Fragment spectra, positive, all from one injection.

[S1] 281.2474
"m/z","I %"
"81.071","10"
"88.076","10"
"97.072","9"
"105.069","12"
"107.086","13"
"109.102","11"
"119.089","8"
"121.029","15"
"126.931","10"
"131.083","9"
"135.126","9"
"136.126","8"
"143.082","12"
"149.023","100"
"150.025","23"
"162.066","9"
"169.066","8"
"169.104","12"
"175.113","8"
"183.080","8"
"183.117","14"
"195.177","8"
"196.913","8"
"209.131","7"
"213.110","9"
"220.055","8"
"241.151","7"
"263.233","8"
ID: Ion formula probably C18H33O2+. Much of the strong signal is not assigned to this ion. Observed at 7.8 min.

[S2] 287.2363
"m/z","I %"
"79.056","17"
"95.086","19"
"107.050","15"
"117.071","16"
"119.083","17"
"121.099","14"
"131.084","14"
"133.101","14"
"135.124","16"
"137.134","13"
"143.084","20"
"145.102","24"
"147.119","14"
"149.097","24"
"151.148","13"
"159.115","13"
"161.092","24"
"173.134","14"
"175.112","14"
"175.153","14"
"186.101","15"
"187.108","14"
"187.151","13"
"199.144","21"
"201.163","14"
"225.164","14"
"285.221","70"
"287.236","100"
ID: The ion is C20H31O+. Likely class: Prenol lipids. Estimated probability 0.99. Observed at 8.0 min.
Annotated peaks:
287.236 C20H31O+ precursor
225.164 C17H21+ loss of C3H10O
201.163 C15H21+ loss of C5H10O
175.112 C12H15O+
173.134 C13H17+
159.115 C12H15+
151.148 C11H19+
149.097 C10H13O+
145.102 C11H13+
143.084 C11H11+
137.134 C10H17+
133.101 C10H13+
131.084 C10H11+
117.071 C9H9+
107.050 C7H7O+
95.086 C7H11+
79.056 C6H7+
Possible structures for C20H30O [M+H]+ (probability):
CC=C(C)C=CC=C(C)C=CC1=C(C)CCCC1(C)CO 8%
Kaurenal, C=C1CC23CCC4C(C)(C=O)CCCC4(C)C2CCC1C3 6%
not listed 86%

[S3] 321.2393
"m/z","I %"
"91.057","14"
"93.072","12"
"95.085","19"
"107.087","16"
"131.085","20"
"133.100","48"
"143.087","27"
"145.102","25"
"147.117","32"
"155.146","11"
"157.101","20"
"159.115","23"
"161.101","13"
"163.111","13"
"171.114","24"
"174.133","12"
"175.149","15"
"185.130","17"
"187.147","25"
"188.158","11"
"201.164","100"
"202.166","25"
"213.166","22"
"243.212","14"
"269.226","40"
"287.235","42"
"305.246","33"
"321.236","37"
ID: Ion formula probably C20H33O3+. Estimated probability 0.60. Observed at 7.4 min.
Annotated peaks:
243.212 C18H27+ loss of C2H6O3
201.164 C15H21+
187.147 C14H19+
175.149 C13H19+
163.111 C11H15O+
159.115 C12H15+
157.101 C12H13+
147.117 C11H15+
145.102 C11H13+
143.087 C11H11+
133.100 C10H13+
131.085 C10H11+
107.087 C8H11+
95.085 C7H11+
93.072 C7H9+

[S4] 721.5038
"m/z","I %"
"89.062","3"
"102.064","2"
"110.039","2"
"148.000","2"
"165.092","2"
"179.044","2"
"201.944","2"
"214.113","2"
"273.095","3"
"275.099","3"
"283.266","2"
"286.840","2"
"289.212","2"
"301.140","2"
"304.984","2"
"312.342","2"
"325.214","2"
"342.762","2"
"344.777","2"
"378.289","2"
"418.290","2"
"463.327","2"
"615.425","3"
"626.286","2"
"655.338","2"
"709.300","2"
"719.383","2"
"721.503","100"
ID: Ion formula probably C38H74O10P+. This scan alone may not settle the call. Observed at 7.9 min.

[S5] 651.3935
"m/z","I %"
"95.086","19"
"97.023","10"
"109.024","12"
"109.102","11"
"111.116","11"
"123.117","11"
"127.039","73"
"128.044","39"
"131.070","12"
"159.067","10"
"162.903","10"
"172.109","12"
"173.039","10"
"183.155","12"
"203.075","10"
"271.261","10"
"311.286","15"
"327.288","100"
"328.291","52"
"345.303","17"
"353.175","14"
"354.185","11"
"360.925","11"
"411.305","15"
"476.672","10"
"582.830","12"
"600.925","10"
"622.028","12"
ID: Ion formula probably C32H59O13+. Estimated probability 0.58. Observed at 6.8 min.
Annotated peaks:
353.175 C22H25O4+
345.303 C20H41O4+
327.288 C20H39O3+
271.261 C17H35O2+
159.067 C7H11O4+
131.070 C6H11O3+
127.039 C6H7O3+
123.117 C9H15+
111.116 C8H15+
109.102 C8H13+
95.086 C7H11+
Possible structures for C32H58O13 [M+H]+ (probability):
CCOC(=O)CCCCCCCC=CCCCCCCC(C)OC1OC(CO)C(O)C(O)C1OC1OC(CO)C(O)C(O)C1O 20%
CCCCCCCCCC(=O)OCC1OC(OC2OC(COC(=O)CCCCCCCCC)C(O)C(O)C2O)C(O)C(O)C1O 11%
6-0-acetyl2-0-octadecanoy 1-alpha ,alpha-trehalose, CCCCCCCCCCCCCCCCCC(=O)OC1C(OC2OC(CO)C(O)C(O)C2O)OC(COC(C)=O)C(O)C1O 4%
CCCCCCCCCCCCCCCCCC(=O)OC1C(O)C(CO)OC(OC2(CO)OC(CO)C(O)C2O)C1OC(C)=O 4%
not listed 61%

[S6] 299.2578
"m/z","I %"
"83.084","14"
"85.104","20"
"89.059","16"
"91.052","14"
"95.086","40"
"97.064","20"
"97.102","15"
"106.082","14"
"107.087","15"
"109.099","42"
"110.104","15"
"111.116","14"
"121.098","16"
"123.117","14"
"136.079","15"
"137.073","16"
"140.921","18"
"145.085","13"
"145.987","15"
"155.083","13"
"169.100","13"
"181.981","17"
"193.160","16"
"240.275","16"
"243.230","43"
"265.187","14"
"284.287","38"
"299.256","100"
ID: Ion formula probably C18H35O3+. Much of the strong signal is not assigned to this ion. Observed at 6.1 min.

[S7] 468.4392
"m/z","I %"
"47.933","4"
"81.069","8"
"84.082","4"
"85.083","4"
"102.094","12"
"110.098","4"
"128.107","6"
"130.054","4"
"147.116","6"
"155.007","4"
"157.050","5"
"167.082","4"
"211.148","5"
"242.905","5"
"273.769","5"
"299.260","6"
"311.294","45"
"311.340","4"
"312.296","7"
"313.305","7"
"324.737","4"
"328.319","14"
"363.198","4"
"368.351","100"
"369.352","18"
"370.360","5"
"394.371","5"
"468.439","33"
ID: [M+H]+ of C29H57NO3; a weak lead is CCCCCCCCCCCCCCCCCC(=O)OCCN1C(C)(C)CC(O)CC1(C)C or something close to it. Estimated probability 0.57. Observed at 7.9 min.
Annotated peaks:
468.439 C29H58NO3+ precursor
394.371 C25H48NO2+ loss of C4H10O
368.351 C23H46NO2+
328.319 C20H42NO2+
311.294 C20H39O2+
299.260 C18H35O3+
147.116 C11H15+
128.107 C7H14NO+
110.098 C7H12N+
81.069 C6H9+
Possible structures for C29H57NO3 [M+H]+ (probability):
CCCCCCCCCCCCCCCCCC(=O)OCCN1C(C)(C)CC(O)CC1(C)C 57%
not listed 43%

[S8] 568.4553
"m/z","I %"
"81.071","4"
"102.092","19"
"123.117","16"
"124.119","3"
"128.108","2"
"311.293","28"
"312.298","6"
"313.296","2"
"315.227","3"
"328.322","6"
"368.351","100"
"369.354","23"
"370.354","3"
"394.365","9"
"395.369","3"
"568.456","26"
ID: Likely formula C33H61NO6 ([M+H]+, ion C33H62NO6+). Estimated probability 0.83. Observed at 8.0 min.
Annotated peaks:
568.456 C33H62NO6+ precursor
394.365 C25H48NO2+
368.351 C23H46NO2+
328.322 C20H42NO2+
311.293 C20H39O2+
123.117 C9H15+
102.092 C5H12NO+
Possible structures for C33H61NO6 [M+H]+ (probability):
CCCCCCCCCCCCCCCCCC(=O)OCCN1C(C)(C)CC(OC(=O)CCC(=O)O)CC1(C)C (in silico) 21%
not listed 79%

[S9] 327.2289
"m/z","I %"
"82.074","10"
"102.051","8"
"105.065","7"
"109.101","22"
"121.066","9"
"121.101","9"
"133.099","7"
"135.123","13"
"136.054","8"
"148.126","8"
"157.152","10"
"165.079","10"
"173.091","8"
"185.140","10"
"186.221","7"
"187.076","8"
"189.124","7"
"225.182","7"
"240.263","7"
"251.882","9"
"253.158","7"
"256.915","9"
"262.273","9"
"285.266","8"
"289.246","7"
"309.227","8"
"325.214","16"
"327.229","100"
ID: The ion is C20H32NaO2+. Another ion of the same compound would help confirm this. Observed at 7.9 min.

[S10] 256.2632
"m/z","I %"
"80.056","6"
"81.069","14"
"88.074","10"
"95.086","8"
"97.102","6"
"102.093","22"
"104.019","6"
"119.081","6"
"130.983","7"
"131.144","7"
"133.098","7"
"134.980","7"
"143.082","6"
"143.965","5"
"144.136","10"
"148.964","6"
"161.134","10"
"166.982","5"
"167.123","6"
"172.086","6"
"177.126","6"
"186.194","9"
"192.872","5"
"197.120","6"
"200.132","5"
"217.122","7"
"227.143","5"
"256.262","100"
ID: Ion formula probably C16H34NO+. Observed at 8.0 min.

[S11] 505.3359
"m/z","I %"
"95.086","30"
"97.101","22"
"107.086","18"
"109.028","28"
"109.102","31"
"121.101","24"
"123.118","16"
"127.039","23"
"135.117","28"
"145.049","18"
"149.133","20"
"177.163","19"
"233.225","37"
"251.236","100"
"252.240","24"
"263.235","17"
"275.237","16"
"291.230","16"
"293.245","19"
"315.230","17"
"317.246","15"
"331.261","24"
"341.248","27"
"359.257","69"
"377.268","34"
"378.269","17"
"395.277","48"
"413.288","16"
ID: Small ions: 123.118 C9H15+, 109.102 C8H13+, 107.086 C8H11+, 97.101 C7H13+, 95.086 C7H11+. Formula candidates: C26H49O9+ (score 0.47, explains 91%); C30H49O4S+ (score 0.10, explains 96%). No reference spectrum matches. Observed at 6.3 min.

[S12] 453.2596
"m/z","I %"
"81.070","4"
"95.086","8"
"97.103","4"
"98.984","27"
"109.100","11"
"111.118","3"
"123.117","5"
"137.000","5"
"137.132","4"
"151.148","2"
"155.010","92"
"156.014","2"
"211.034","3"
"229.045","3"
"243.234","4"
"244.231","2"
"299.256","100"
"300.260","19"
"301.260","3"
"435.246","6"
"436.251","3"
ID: Ion formula probably C21H42O8P+. Likely class: Glycerophospholipids. Estimated probability 0.81. Observed at 6.1 min.
Annotated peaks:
435.246 C21H40O7P+ loss of H2O
299.256 C18H35O3+
155.010 C3H8O5P+
137.000 C3H6O4P+
123.117 C9H15+
109.100 C8H13+
98.984 H4O4P+
95.086 C7H11+

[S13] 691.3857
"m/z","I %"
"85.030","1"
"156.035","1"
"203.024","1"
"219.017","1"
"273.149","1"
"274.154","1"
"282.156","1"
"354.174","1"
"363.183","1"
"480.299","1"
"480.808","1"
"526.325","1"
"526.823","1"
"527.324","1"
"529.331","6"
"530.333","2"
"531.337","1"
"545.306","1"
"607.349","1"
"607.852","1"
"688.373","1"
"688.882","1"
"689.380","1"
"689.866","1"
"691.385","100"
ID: The ion is C32H60NaO14+. Another ion of the same compound would help confirm this. Observed at 6.7 min.

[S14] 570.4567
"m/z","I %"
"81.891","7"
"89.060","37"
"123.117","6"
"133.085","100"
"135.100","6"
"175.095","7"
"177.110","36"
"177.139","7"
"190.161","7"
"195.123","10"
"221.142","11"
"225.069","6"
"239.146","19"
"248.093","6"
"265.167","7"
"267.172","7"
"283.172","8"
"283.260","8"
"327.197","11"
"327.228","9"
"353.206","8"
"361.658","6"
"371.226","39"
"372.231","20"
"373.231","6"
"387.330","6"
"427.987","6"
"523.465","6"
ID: Likely formula C29H60O9 ([M+NH4]+, ion C29H64NO9+). Likely class: Organooxygen compounds. This scan alone may not settle the call. Estimated probability 0.82. Observed at 7.6 min.
Annotated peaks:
371.226 C16H35O9+
283.260 C18H35O2+
267.172 C19H23O+
265.167 C12H25O6+
239.146 C17H19O+
195.123 C8H19O5+
190.161 C13H20N+
177.110 C8H17O4+
175.095 C8H15O4+
135.100 C6H15O3+
133.085 C6H13O3+
123.117 C9H15+
89.060 C4H9O2+
Possible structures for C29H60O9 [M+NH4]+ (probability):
CCCCCCCCCCCC(C)OCCOCCOCCOCCOCCOCCOCCOCCO 22%
CCCCCCCCCCCCCOCCOCCOCCOCCOCCOCCOCCOCCO 15%
not listed 63%

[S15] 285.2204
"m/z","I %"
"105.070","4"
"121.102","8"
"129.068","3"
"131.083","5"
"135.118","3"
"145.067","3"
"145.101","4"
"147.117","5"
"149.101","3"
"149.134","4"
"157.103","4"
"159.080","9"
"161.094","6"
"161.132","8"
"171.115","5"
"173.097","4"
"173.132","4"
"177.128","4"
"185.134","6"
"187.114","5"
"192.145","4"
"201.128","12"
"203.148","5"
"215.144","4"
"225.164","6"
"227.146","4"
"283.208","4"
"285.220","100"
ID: Ion formula probably C20H29O+. Estimated probability 0.67. Observed at 7.8 min.
Annotated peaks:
285.220 C20H29O+ precursor
227.146 C16H19O+ loss of C4H10
225.164 C17H21+ loss of C3H8O
215.144 C15H19O+ loss of C5H10
201.128 C14H17O+ loss of C6H12
187.114 C13H15O+ loss of C7H14
185.134 C14H17+
177.128 C12H17O+
173.132 C13H17+
173.097 C12H13O+
171.115 C13H15+
161.132 C12H17+
159.080 C11H11O+
157.103 C12H13+
149.134 C11H17+
147.117 C11H15+
145.101 C11H13+
145.067 C10H9O+
135.118 C10H15+
129.068 C10H9+
121.102 C9H13+
105.070 C8H9+

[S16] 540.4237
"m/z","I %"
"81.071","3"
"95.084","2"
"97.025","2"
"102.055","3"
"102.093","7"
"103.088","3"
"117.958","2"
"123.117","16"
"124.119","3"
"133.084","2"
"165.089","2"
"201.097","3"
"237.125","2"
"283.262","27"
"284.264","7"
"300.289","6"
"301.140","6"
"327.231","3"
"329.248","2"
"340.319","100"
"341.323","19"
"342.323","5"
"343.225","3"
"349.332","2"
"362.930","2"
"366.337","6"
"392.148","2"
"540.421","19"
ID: Likely formula C31H57NO6 ([M+H]+, ion C31H58NO6+). Likely class: Fatty Acyls. Estimated probability 0.78. Observed at 7.4 min.
Annotated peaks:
540.421 C31H58NO6+ precursor
366.337 C23H44NO2+
340.319 C21H42NO2+
300.289 C18H38NO2+
283.262 C18H35O2+
123.117 C9H15+
102.093 C5H12NO+
Possible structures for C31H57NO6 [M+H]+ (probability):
CCCCCCCCCCCCCCCC(=O)OCCN1C(C)(C)CC(OC(=O)CCC(=O)O)CC1(C)C (in silico) 23%
not listed 77%

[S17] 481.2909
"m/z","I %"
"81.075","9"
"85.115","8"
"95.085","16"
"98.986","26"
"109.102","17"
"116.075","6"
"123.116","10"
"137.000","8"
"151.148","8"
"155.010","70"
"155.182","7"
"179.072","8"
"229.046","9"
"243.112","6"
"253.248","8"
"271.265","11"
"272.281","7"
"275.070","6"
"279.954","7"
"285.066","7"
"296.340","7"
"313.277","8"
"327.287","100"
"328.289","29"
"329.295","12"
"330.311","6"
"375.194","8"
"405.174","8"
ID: Small ions: 109.102 C8H13+. Formula candidates: C23H46O8P+ (score 0.34, explains 78%). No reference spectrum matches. Observed at 6.9 min.

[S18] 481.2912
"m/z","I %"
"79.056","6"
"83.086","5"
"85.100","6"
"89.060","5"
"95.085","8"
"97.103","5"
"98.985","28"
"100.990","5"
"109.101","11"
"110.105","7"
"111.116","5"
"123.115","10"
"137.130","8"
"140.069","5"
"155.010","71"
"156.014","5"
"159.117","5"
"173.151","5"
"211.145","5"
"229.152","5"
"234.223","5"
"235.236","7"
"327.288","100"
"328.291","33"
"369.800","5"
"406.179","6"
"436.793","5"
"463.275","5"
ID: Small ions: 111.116 C8H15+, 97.103 C7H13+, 89.060 C4H9O2+, 85.100 C6H13+, 83.086 C6H11+, 79.056 C6H7+. Formula candidates: C23H46O8P+ (score 0.44, explains 78%). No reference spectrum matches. Observed at 6.9 min.

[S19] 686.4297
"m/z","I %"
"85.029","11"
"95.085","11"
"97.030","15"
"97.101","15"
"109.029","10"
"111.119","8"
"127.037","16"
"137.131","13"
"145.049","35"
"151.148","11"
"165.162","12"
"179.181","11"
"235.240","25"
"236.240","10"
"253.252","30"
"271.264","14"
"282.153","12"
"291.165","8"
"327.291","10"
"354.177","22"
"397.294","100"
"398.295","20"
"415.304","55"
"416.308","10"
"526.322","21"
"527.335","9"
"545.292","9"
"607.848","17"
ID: The ion is C32H64NO14+. Likely class: Glycerolipids. Estimated probability 0.93. Observed at 6.7 min.
Annotated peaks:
526.322 C24H48NO11+
415.304 C23H43O6+
354.177 C14H28NO9+
327.291 C20H39O3+
282.153 C11H24NO7+
271.264 C17H35O2+
253.252 C17H33O+
236.240 C16H30N+
235.240 C17H31+
179.181 C13H23+
151.148 C11H19+
145.049 C6H9O4+
137.131 C10H17+
111.119 C8H15+
109.029 C6H5O2+
97.101 C7H13+
97.030 C5H5O2+
95.085 C7H11+
85.029 C4H5O2+

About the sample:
Source given for the study: environmental samples
MS platform: maXis
Preparation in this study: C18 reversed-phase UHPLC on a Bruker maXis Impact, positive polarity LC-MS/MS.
Setting: cave
Material: bacterial isolate
Dataset: Cave Bacteria Metabolic Profiling
